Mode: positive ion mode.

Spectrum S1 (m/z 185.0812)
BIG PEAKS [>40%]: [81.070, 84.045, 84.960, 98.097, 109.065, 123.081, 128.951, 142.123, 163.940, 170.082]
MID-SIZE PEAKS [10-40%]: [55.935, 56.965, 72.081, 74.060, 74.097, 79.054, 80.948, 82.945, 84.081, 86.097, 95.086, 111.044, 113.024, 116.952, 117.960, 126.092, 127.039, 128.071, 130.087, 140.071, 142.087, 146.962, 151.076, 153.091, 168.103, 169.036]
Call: Fragments with one fitting formula: 140.071 C7H10NO2+, 128.071 C6H10NO2+, 127.039 C6H7O3+, 123.081 C8H11O+, 113.024 C5H5O3+, 111.044 C6H7O2+, 109.065 C7H9O+, 95.086 C7H11+, 81.070 C6H9+, 79.054 C6H7+, 74.060 C3H8NO+. Formula: undetermined. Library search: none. Observed at 0.4 min.

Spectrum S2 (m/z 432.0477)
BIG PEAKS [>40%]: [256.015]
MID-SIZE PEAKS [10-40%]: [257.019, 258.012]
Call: Tentative composition C15H16Cl2N5O6+. Observed at 1.8 min.
Structure candidates, most likely first: Nc1nnc(-c2cccc(Cl)c2Cl)c(NC2OC(C(=O)O)C(O)C(O)C2O)n1 as [M+H]+, p=0.07 | Nc1nc(N)[n+](C2OC(C(=O)O)C(O)C(O)C2O)nc1-c1cccc(Cl)c1Cl as [M]+, p=0.04 | something else, p=0.89
Fragment ions: 256.015 C9H8Cl2N5+

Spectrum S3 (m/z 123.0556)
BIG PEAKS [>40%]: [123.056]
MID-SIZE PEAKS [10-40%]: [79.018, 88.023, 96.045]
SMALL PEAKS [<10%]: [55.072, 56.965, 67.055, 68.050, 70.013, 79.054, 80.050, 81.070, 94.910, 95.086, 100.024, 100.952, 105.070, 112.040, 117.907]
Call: Tentatively Nicotinamide, NC(=O)c1cccnc1 (C6H6N2O, [M+H]+). Observed at 2.0 min.

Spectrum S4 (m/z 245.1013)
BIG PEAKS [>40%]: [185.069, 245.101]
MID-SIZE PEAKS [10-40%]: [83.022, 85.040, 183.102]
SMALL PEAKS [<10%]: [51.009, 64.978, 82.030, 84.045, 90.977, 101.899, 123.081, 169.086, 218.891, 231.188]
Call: Tentative composition C10H14N4NaO2+. Observed at 2.1 min.
Structure candidates for C10H14N4O2 [M+Na]+, most likely first: 3-Isobutyl-1-methylxanthine, CC(C)Cn1c(=O)n(C)c(=O)c2[nH]cnc21, p=0.19 | something else, p=0.81
Fragment ions: 84.045 C4H6NO+ | 85.040 C3H5N2O+ | 123.081 C8H11O+ | 185.069 C9H10N2NaO+ (CH4N2O lost) | 245.101 C10H14N4NaO2+ precursor

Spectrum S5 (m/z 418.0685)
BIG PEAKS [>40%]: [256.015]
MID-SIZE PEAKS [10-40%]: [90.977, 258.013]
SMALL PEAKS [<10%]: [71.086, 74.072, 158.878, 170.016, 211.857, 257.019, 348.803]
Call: Neutral losses: C6H10O5 to 256.015. Tentative formulas, best first: C16H15F3N3O5S+, score 0.38. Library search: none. Observed at 2.1 min.

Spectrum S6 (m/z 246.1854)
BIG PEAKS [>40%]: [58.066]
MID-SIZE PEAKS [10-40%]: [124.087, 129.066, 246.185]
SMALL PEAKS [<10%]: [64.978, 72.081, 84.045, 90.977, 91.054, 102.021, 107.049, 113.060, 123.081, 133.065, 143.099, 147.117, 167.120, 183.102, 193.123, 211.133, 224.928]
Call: Tentatively Desvenlafaxine, CN(C)CC(c1ccc(O)cc1)C1(O)CCCCC1 (C16H25NO2, [M+H-H2O]+). Observed at 2.6 min.
Structure candidates for C16H25NO2 [M+H-H2O]+, most likely first: Desvenlafaxine, CN(C)CC(c1ccc(O)cc1)C1(O)CCCCC1, p=0.62 | something else, p=0.38
Fragment ions: 58.066 C3H8N+ | 72.081 C4H10N+ | 84.045 C4H6NO+ | 91.054 C7H7+ | 107.049 C7H7O+ | 123.081 C8H11O+ | 133.065 C9H9O+ | 147.117 C11H15+ (C5H9NO lost) | 246.185 C16H24NO+ precursor

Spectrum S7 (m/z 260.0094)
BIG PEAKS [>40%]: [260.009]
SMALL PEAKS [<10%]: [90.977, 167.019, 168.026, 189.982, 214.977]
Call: Reads as inorganic or metal-containing ion. Observed at 2.6 min.

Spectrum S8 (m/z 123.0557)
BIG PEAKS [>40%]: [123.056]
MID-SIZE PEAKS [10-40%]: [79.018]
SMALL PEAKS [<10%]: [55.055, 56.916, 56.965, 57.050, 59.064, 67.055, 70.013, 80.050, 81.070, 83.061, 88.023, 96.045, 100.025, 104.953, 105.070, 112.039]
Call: Tentatively Nicotinamide, NC(=O)c1cccnc1 (C6H6N2O, [M+H]+). Observed at 2.8 min.

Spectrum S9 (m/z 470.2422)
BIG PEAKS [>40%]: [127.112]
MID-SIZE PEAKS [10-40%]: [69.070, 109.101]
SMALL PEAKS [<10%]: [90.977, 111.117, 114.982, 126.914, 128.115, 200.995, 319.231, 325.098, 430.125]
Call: Fragments with one fitting formula: 127.112 C8H15O+, 111.117 C8H15+, 109.101 C8H13+, 69.070 C5H9+. Tentative formulas, best first: C20H42NO7P2+, score 0.20. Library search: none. Observed at 3.7 min.

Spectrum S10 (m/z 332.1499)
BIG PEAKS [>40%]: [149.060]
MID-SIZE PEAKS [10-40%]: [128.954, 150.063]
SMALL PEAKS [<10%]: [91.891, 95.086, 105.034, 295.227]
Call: Tentative composition C18H22NO5+. This scan alone may not settle the call. Observed at 4.1 min.
Fragment ions: 105.034 C7H5O+ | 149.060 C9H9O2+

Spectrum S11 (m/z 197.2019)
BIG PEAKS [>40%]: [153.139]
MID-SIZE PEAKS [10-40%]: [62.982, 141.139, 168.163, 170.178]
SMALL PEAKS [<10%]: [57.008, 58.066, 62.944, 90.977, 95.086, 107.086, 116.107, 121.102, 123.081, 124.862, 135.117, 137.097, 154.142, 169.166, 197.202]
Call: Neutral losses: C4H8 to 141.139. Fragments with one fitting formula: 153.139 C9H17N2+, 141.139 C8H17N2+, 95.086 C7H11+, 58.066 C3H8N+. Tentative formulas, best first: C12H25N2+, score 0.34. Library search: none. Observed at 4.4 min.

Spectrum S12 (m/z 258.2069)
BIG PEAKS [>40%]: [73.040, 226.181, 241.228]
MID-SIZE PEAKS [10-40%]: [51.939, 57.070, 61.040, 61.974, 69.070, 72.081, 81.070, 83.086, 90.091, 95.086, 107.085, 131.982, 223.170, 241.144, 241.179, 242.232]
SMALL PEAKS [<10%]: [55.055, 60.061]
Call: Ion formula C14H28NO3+; adduct and structure open. Observed at 4.5 min.

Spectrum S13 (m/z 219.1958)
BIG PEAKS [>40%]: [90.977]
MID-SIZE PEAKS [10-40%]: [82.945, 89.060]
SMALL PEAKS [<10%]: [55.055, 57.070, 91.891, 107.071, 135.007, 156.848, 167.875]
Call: Ion formula C12H27O3+; adduct and structure open. This scan alone may not settle the call. Some main peaks are unassigned, so the spectrum may be mixed. Observed at 5.0 min.

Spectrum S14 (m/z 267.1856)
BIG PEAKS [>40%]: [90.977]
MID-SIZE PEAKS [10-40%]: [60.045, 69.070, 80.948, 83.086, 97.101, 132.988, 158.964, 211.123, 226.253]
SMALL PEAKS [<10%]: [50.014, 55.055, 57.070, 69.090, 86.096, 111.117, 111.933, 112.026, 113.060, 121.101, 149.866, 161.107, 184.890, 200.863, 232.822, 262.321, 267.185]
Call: Neutral losses: C4H8 to 211.123. Fragments with one fitting formula: 121.101 C9H13+, 97.101 C7H13+, 83.086 C6H11+, 69.070 C5H9+, 60.045 C2H6NO+, 57.070 C4H9+, 55.055 C4H7+. Formula: undetermined. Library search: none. Observed at 6.6 min.

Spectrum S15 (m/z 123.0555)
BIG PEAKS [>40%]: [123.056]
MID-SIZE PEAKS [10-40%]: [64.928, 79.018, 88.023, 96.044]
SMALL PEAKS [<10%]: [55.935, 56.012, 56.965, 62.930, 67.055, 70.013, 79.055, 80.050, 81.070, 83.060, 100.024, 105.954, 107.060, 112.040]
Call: Tentatively Nicotinamide, NC(=O)c1cccnc1 (C6H6N2O, [M+H]+). Observed at 8.8 min.

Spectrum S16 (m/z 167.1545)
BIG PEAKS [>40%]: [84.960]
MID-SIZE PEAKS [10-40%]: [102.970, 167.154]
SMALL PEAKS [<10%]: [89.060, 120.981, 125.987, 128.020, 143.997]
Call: Tentative composition C10H19N2+. This spectrum alone may not be enough to confirm it. Some main peaks are unassigned, so the spectrum may be mixed. Observed at 9.3 min.

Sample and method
Source: Homo sapiens
Mass spectrometer: Q Exactive
Material: serum
Dataset: U19 T1000 Serum Untargeted Metabolomics
Tags: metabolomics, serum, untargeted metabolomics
